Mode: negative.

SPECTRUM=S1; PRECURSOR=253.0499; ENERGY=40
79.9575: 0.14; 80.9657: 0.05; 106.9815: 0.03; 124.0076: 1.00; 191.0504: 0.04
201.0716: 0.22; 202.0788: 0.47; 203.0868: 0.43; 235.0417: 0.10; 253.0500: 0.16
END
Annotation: [M-H]- of C7H14N2O6S; best candidate, uncertain: Glutaurine, NC(CCC(=O)NCCS(=O)(=O)O)C(=O)O. tR 327 s.

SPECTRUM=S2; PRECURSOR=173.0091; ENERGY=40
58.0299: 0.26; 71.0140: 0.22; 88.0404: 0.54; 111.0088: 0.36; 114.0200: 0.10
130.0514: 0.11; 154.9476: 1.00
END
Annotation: Ion C6H5O6-, likely [M-H]- of C6H6O6; structure open. Some main peaks are unassigned, so the spectrum may be mixed. tR 327 s.

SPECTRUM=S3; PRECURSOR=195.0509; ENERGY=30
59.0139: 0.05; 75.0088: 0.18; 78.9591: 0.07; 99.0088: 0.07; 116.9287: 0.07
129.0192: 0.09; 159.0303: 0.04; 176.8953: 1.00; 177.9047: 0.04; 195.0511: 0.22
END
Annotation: Best ion formula, uncertain: C6H11O7-. The spectrum may be mixed. tR 327 s.

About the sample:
Instrument: Thermo Orbitrap Exploris 120
This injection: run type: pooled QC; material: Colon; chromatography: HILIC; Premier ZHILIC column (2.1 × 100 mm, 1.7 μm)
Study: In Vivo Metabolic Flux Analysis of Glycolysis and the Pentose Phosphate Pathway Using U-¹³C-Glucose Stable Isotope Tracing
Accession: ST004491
